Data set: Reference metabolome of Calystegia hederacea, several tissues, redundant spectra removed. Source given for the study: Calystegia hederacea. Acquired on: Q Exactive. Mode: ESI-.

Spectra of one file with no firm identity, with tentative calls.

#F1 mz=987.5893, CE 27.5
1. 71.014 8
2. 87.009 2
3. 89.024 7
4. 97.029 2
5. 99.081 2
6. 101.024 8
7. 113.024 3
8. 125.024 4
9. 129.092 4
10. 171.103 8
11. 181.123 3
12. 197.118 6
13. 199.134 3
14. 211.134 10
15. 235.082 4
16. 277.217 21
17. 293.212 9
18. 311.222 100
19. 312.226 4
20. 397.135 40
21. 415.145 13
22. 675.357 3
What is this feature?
Fragments with one fitting formula: 101.024 C4H5O3-, 89.024 C3H5O3-, 71.014 C3H3O2-. Formula: undetermined. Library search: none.

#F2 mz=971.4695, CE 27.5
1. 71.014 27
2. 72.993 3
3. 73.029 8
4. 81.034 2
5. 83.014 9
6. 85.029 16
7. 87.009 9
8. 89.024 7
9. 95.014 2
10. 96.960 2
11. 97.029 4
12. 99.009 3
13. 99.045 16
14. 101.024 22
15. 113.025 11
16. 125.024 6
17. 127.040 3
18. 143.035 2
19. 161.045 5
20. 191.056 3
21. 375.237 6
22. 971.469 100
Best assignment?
Fragments with one fitting formula: 127.040 C6H7O3-, 125.024 C6H5O3-, 113.025 C5H5O3-, 101.024 C4H5O3-, 99.045 C5H7O2-, 99.009 C4H3O3-, 97.029 C5H5O2-, 95.014 C5H3O2-, 89.024 C3H5O3-, 87.009 C3H3O3-, 85.029 C4H5O2-, 83.014 C4H3O2-, 81.034 C5H5O-, 73.029 C3H5O2-, 72.993 C2HO3-, 71.014 C3H3O2-. Often a marker: 113.025 (hexuronic acid or hexose fragment), 89.024 (lactate); isomers are possible. Formula: undetermined. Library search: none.

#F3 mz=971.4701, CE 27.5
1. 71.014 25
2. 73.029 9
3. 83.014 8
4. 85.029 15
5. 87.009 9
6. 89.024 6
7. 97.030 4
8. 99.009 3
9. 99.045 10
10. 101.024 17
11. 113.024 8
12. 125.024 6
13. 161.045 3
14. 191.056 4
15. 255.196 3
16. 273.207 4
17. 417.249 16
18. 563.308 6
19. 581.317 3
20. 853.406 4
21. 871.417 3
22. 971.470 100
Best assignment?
Fragments with one fitting formula: 113.024 C5H5O3-, 101.024 C4H5O3-, 99.045 C5H7O2-, 99.009 C4H3O3-, 97.030 C5H5O2-, 89.024 C3H5O3-, 87.009 C3H3O3-, 85.029 C4H5O2-, 83.014 C4H3O2-, 73.029 C3H5O2-, 71.014 C3H3O2-. Often a marker: 113.024 (hexuronic acid or hexose fragment), 89.024 (lactate); isomers are possible. Formula: undetermined. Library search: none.

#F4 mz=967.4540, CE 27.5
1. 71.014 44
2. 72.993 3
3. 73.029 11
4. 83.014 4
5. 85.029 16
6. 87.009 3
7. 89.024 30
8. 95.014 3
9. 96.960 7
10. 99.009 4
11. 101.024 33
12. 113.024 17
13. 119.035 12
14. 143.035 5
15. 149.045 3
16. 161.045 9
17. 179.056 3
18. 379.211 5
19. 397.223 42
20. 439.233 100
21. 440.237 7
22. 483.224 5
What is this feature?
Ion formula probably C48H71O20-. Estimated probability 0.76.
Annotated peaks: 71.014 C3H3O2-; 73.029 C3H5O2-; 83.014 C4H3O2-; 85.029 C4H5O2-; 89.024 C3H5O3-; 101.024 C4H5O3-; 113.024 C5H5O3-; 119.035 C4H7O4-; 143.035 C6H7O4-; 161.045 C6H9O5-; 483.224 C24H35O10-

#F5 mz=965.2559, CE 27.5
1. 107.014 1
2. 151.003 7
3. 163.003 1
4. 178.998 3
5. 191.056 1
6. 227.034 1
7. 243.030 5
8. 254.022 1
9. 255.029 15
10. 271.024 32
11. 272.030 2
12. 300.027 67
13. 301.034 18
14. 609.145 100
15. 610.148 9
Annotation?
Ion formula probably C43H49O25-.

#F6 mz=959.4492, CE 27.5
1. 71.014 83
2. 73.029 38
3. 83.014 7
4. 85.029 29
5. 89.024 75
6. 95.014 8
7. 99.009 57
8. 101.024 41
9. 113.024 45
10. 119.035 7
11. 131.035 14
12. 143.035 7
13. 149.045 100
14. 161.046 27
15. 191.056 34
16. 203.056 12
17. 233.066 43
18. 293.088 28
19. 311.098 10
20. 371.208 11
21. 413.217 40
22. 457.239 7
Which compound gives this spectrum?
Fragments with one fitting formula: 113.024 C5H5O3-, 101.024 C4H5O3-, 99.009 C4H3O3-, 95.014 C5H3O2-, 89.024 C3H5O3-, 85.029 C4H5O2-, 83.014 C4H3O2-, 73.029 C3H5O2-, 71.014 C3H3O2-. Often a marker: 113.024 (hexuronic acid or hexose fragment), 89.024 (lactate); isomers are possible. Formula: undetermined. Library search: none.

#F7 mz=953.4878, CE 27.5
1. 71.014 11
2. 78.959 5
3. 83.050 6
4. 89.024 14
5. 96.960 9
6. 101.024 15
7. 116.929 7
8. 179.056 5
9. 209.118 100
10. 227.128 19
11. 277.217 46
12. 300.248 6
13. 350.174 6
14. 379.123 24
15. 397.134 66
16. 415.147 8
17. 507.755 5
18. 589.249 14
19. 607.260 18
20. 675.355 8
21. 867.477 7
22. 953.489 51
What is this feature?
Fragments with one fitting formula: 101.024 C4H5O3-, 89.024 C3H5O3-, 83.050 C5H7O-, 71.014 C3H3O2-. Formula: undetermined. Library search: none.

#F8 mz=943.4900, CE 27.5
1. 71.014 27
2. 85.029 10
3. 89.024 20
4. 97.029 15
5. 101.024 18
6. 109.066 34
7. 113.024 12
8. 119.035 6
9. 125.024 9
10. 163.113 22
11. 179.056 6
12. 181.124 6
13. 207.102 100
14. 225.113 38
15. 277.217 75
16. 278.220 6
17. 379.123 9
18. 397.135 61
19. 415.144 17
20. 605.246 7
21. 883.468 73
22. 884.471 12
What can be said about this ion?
Ion formula probably C47H75O19-.

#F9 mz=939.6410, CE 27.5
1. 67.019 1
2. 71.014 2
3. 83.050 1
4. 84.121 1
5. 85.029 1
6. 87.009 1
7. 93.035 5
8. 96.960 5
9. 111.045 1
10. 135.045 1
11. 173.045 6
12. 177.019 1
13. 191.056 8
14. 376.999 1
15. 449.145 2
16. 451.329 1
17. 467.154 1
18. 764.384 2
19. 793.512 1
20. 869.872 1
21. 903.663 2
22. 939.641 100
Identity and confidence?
Fragments with one fitting formula: 111.045 C6H7O2-, 93.035 C6H5O-, 87.009 C3H3O3-, 85.029 C4H5O2-, 83.050 C5H7O-, 71.014 C3H3O2-, 67.019 C4H3O-. Often a marker: 93.035 (phenolate); isomers are possible. Formula: undetermined. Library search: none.

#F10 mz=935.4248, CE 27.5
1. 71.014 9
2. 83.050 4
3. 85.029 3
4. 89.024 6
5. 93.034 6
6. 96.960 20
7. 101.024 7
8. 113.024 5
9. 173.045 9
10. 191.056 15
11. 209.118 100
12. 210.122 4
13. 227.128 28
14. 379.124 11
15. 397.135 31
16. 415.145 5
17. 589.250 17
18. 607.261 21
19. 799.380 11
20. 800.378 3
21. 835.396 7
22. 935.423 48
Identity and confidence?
Fragments with one fitting formula: 101.024 C4H5O3-, 93.034 C6H5O-, 89.024 C3H5O3-, 71.014 C3H3O2-. Formula: undetermined. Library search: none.

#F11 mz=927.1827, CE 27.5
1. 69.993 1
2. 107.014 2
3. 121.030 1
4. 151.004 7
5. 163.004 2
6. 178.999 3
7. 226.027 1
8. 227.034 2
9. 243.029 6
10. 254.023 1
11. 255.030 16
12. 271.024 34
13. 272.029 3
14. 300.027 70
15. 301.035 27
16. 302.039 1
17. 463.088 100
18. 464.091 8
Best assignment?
Ion formula C42H39O24-; adduct and structure open.

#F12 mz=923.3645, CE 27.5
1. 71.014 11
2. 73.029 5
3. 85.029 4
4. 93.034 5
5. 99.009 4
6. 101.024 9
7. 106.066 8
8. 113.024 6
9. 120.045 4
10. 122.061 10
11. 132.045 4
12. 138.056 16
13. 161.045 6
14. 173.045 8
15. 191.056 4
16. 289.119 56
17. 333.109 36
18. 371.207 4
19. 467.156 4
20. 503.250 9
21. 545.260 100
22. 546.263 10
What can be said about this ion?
Fragments with one fitting formula: 122.061 C7H8NO-, 113.024 C5H5O3-, 106.066 C7H8N-, 101.024 C4H5O3-, 73.029 C3H5O2-, 71.014 C3H3O2-. Formula: undetermined. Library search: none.

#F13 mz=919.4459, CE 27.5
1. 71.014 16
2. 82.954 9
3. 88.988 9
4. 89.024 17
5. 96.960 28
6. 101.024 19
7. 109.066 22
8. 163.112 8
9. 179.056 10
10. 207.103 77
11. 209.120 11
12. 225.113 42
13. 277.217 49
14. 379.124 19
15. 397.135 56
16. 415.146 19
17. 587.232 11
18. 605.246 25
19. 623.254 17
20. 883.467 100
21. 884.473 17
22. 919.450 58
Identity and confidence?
Fragments with one fitting formula: 109.066 C7H9O-, 101.024 C4H5O3-, 89.024 C3H5O3-, 71.014 C3H3O2-. Often a marker: 89.024 (lactate); isomers are possible. Formula: undetermined. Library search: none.

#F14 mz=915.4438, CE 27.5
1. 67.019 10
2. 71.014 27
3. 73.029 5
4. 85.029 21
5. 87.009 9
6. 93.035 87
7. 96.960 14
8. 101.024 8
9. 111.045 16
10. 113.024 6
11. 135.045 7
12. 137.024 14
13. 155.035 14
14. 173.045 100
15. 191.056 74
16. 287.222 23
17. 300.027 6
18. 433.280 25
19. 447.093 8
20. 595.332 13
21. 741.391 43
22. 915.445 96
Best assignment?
Fragments with one fitting formula: 113.024 C5H5O3-, 111.045 C6H7O2-, 101.024 C4H5O3-, 93.035 C6H5O-, 87.009 C3H3O3-, 85.029 C4H5O2-, 73.029 C3H5O2-, 71.014 C3H3O2-, 67.019 C4H3O-. Often a marker: 93.035 (phenolate); isomers are possible. Formula: undetermined. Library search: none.

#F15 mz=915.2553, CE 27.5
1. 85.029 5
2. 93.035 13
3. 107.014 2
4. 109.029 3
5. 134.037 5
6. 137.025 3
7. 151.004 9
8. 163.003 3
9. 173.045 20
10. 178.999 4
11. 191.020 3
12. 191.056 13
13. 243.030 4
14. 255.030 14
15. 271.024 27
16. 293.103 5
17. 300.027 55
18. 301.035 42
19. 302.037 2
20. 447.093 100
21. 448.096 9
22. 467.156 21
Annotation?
Ion formula C43H47O22-; adduct and structure open.

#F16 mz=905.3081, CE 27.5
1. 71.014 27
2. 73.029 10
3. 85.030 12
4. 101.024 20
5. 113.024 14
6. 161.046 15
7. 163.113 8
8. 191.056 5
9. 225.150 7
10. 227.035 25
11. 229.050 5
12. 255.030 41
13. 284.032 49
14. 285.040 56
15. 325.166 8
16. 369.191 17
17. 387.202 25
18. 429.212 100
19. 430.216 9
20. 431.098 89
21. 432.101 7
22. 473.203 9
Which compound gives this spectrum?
Fragments with one fitting formula: 113.024 C5H5O3-, 101.024 C4H5O3-, 85.030 C4H5O2-, 73.029 C3H5O2-, 71.014 C3H3O2-. Formula: undetermined. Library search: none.

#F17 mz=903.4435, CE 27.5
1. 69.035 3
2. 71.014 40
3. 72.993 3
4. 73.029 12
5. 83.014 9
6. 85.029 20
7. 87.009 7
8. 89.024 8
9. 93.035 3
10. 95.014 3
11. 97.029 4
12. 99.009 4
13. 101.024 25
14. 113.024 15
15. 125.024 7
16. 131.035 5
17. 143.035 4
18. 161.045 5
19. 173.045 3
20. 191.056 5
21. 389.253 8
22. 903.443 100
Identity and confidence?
Tentatively CCCCC(CCCCCCCCC(O)CC(=O)O)OC1OC(COC2OC(C)C(O)C(O)C2O)C(O)C(O)C1OC1OC(CO)C(O)C(O)C1OC1OC(C)C(O)C(O)C1O or a related isomer (C40H72O22, [M-H]-). Estimated probability 0.50.
Annotated peaks: 69.035 C4H5O-; 71.014 C3H3O2-; 72.993 C2HO3-; 73.029 C3H5O2-; 83.014 C4H3O2-; 85.029 C4H5O2-; 87.009 C3H3O3-; 89.024 C3H5O3-; 93.035 C6H5O-; 95.014 C5H3O2-; 97.029 C5H5O2-; 99.009 C4H3O3-; 101.024 C4H5O3-; 113.024 C5H5O3-; 125.024 C6H5O3-; 131.035 C5H7O4-; 143.035 C6H7O4-; 161.045 C6H9O5-; 173.045 C7H9O5-; 191.056 C7H11O6-; 903.443 precursor

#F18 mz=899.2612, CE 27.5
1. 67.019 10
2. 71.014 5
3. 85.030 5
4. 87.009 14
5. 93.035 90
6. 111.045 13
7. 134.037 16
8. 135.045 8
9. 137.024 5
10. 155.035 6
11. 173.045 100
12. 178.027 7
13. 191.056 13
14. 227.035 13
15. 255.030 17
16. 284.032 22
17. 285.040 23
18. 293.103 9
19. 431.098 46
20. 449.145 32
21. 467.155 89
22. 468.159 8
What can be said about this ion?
Ion formula probably C43H47O21-. Estimated probability 0.81.
Annotated peaks: 67.019 C4H3O-; 71.014 C3H3O2-; 85.030 C4H5O2-; 87.009 C3H3O3-; 93.035 C6H5O-; 111.045 C6H7O2-; 134.037 C8H6O2-•; 135.045 C8H7O2-; 137.024 C7H5O3-; 155.035 C7H7O4-; 173.045 C7H9O5-; 191.056 C7H11O6-; 227.035 C13H7O4-; 293.103 C15H17O6-; 449.145 C22H25O10-; 467.155 C22H27O11-

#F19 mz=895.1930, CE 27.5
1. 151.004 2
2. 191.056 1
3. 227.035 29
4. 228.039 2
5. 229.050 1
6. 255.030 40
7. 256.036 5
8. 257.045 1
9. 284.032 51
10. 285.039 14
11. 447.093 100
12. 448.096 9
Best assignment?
Ion formula probably C42H39O22-.

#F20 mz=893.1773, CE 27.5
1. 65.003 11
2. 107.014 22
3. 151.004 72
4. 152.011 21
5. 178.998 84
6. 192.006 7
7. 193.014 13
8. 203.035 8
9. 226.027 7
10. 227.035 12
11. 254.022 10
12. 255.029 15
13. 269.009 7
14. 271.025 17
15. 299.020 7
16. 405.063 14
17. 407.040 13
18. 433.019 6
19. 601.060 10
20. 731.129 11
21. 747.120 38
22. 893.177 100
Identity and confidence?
Precursor loses C6H10O4 to 747.120. Formula: undetermined. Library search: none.

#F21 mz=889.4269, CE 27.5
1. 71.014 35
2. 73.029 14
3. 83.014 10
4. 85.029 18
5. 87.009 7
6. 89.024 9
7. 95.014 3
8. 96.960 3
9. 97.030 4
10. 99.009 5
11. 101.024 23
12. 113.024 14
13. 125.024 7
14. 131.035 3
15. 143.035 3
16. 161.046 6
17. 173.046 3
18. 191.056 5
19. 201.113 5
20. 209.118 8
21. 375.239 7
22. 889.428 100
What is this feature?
Fragments with one fitting formula: 125.024 C6H5O3-, 113.024 C5H5O3-, 101.024 C4H5O3-, 99.009 C4H3O3-, 97.030 C5H5O2-, 95.014 C5H3O2-, 89.024 C3H5O3-, 87.009 C3H3O3-, 85.029 C4H5O2-, 83.014 C4H3O2-, 73.029 C3H5O2-, 71.014 C3H3O2-. Often a marker: 113.024 (hexuronic acid or hexose fragment), 89.024 (lactate); isomers are possible. Formula: undetermined. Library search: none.

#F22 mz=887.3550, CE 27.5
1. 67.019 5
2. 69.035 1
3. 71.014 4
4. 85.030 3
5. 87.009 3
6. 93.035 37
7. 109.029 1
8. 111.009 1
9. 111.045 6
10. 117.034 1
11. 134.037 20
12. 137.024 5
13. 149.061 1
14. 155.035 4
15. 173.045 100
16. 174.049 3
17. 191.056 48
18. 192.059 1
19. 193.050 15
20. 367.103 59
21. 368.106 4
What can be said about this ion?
Fragments with one fitting formula: 111.045 C6H7O2-, 93.035 C6H5O-, 67.019 C4H3O-. Often a marker: 93.035 (phenolate); isomers are possible. Formula: undetermined. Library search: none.
